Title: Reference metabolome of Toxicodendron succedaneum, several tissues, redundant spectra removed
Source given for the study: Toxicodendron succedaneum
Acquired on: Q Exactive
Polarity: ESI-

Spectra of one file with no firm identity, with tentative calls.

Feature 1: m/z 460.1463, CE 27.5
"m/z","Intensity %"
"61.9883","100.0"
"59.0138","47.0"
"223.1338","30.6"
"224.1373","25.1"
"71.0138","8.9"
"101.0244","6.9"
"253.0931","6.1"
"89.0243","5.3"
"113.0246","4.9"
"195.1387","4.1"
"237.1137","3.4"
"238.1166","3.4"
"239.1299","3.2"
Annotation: Best ion formula, uncertain: C19H26NO12-.
Peak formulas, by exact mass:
253.0931 = C9H17O8-
223.1338 = C13H19O3-
195.1387 = C12H19O2-
113.0246 = C5H5O3-
101.0244 = C4H5O3-
89.0243 = C3H5O3-
71.0138 = C3H3O2-
59.0138 = C2H3O2-

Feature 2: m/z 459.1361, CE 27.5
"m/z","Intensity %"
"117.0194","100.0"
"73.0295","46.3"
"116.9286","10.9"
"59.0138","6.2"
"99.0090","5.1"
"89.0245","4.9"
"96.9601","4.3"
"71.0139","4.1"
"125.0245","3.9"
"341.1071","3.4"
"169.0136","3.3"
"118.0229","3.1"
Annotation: Best ion formula, uncertain: C16H27O15-.
Peak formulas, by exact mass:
117.0194 = C4H5O4-
99.0090 = C4H3O3-
89.0245 = C3H5O3-
73.0295 = C3H5O2-
71.0139 = C3H3O2-
59.0138 = C2H3O2-

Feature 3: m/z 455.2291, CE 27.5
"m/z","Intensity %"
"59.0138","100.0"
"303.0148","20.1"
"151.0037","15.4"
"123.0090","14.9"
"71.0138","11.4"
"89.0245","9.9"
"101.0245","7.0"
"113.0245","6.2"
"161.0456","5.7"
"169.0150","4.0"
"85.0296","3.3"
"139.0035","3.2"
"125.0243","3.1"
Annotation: Best ion formula, uncertain: C23H35O9-.
Peak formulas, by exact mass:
169.0150 = C7H5O5-
161.0456 = C6H9O5-
113.0245 = C5H5O3-
101.0245 = C4H5O3-
89.0245 = C3H5O3-
71.0138 = C3H3O2-
59.0138 = C2H3O2-

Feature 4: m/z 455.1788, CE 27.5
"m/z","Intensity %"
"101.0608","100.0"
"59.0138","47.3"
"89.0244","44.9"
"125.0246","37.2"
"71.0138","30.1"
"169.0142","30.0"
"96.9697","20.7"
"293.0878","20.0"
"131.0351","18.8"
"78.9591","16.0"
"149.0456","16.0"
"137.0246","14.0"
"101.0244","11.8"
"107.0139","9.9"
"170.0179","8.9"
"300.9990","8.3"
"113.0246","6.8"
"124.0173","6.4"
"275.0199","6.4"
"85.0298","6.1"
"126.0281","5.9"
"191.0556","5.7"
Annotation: Fragments with one fitting formula: 149.0456 C5H9O5-, 131.0351 C5H7O4-, 125.0246 C6H5O3-, 113.0246 C5H5O3-, 101.0608 C5H9O2-, 101.0244 C4H5O3-, 89.0244 C3H5O3-, 85.0298 C4H5O2-, 71.0138 C3H3O2-, 59.0138 C2H3O2-. Commonly read as 89.0244 (lactate), though other structures fit. Candidate ion formulas, none certain: C19H27N4O9-, score 0.29.

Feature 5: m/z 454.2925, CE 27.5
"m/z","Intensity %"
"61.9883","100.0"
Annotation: Candidate ion formulas, none certain: C23H40N3O6-, score 0.82.

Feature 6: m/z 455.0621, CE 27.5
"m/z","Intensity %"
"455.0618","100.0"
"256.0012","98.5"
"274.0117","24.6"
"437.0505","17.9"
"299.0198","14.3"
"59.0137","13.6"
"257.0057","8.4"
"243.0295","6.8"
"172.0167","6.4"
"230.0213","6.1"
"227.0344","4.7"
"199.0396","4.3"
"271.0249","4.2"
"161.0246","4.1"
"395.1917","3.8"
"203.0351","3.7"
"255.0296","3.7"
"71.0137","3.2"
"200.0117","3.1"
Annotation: Best ion formula, uncertain: C22H15O11-.
Peak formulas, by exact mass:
455.0618 = C22H15O11- (precursor)
243.0295 = C13H7O5-
227.0344 = C13H7O4-
199.0396 = C12H7O3-
161.0246 = C9H5O3-
59.0137 = C2H3O2-

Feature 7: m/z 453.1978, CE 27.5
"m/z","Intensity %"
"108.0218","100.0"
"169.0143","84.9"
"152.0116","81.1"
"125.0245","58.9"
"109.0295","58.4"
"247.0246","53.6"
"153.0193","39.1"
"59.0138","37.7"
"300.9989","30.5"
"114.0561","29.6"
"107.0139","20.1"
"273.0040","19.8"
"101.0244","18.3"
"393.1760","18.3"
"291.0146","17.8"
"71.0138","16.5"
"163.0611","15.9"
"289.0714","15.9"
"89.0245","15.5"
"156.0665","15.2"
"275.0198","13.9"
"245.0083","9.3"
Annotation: Best ion formula, uncertain: C19H33O12-.
Peak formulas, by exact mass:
393.1760 = C17H29O10- loss of C2H4O2
247.0246 = C12H7O6-
169.0143 = C7H5O5-
163.0611 = C6H11O5-
153.0193 = C7H5O4-
152.0116 = C7H4O4-•
125.0245 = C6H5O3-
109.0295 = C6H5O2-
108.0218 = C6H4O2-•
101.0244 = C4H5O3-
89.0245 = C3H5O3-
71.0138 = C3H3O2-
59.0138 = C2H3O2-

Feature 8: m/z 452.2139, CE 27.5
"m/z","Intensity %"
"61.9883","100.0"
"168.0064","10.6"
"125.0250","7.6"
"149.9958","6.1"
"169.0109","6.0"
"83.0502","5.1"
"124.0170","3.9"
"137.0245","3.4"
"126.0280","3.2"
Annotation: Fragments with one fitting formula: 125.0250 C6H5O3-, 83.0502 C5H7O-.

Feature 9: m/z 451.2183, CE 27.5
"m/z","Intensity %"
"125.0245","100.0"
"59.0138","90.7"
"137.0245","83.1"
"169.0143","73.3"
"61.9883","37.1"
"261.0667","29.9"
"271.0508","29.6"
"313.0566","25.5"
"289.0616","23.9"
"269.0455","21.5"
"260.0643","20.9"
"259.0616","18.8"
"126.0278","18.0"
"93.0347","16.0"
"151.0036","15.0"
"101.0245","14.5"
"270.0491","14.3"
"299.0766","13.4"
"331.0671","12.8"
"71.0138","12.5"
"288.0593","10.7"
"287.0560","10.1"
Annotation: Best ion formula, uncertain: C20H35O11-.
Peak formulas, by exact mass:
169.0143 = C7H5O5-
137.0245 = C7H5O3-
125.0245 = C6H5O3-
101.0245 = C4H5O3-
93.0347 = C6H5O-
71.0138 = C3H3O2-
59.0138 = C2H3O2-

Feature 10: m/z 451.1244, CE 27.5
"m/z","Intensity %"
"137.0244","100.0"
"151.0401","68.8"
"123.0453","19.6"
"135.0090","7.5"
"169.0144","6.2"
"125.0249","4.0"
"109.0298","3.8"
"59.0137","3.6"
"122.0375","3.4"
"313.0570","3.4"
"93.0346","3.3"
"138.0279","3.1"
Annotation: Likely Catechin 3-O-glucose, OCC1OC(OC2Cc3c(O)cc(O)cc3OC2c2ccc(O)c(O)c2)C(O)C(O)C1O or a close isomer (C21H24O11, [M-H]-). Likely class: Flavonoids.
Ranked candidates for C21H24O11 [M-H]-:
Catechin 3-O-glucose, OCC1OC(OC2Cc3c(O)cc(O)cc3OC2c2ccc(O)c(O)c2)C(O)C(O)C1O: 0.50
OCC1OC(CO)(OC2Cc3c(O)cc(O)cc3OC2c2ccc(O)c(O)c2)C(O)C1O: 0.03
other: 0.47
Peak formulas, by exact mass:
169.0144 = C7H5O5-
151.0401 = C8H7O3-
137.0244 = C7H5O3-
125.0249 = C6H5O3-
123.0453 = C7H7O2-

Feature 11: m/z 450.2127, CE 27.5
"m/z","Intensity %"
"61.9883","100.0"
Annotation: Candidate ion formulas, none certain: C23H32NO8-, score 0.45.

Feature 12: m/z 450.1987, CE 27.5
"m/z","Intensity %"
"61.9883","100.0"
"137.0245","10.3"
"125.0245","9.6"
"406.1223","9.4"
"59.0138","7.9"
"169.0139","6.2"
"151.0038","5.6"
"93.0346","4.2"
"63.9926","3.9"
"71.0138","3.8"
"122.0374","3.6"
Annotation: Fragments with one fitting formula: 125.0245 C6H5O3-, 59.0138 C2H3O2-.

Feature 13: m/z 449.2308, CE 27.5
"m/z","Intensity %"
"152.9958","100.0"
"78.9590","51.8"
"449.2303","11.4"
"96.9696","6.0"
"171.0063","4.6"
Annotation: A weak lead: LPA 18:2;O, C21H39O8P, [M-H]-.
Peak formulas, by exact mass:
449.2303 = C21H38O8P- (precursor)
171.0063 = C3H8O6P-
152.9958 = C3H6O5P-
96.9696 = H2O4P-
78.9590 = O3P-

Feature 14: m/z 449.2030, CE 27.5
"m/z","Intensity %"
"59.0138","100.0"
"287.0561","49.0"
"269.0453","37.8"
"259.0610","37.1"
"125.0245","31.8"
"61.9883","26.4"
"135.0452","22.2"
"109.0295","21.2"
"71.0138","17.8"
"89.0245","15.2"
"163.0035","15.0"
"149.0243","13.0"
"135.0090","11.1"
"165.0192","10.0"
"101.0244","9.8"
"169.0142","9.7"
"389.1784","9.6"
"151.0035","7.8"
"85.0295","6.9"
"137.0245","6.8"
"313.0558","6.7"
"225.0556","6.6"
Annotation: Best ion formula, uncertain: C20H33O11-.
Peak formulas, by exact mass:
225.0556 = C14H9O3-
169.0142 = C7H5O5-
165.0192 = C8H5O4-
149.0243 = C8H5O3-
137.0245 = C7H5O3-
135.0452 = C8H7O2-
125.0245 = C6H5O3-
109.0295 = C6H5O2-
101.0244 = C4H5O3-
89.0245 = C3H5O3-
85.0295 = C4H5O2-
71.0138 = C3H3O2-
59.0138 = C2H3O2-

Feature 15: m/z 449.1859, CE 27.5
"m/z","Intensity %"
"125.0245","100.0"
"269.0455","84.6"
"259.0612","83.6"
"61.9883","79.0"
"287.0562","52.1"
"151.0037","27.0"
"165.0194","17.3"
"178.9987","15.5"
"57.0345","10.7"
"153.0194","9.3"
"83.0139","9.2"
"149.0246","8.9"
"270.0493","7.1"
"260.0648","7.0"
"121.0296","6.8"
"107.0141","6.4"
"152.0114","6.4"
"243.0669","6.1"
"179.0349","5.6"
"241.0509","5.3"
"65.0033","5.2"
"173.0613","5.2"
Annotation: Fragments with one fitting formula: 125.0245 C6H5O3-, 83.0139 C4H3O2-, 57.0345 C3H5O-.
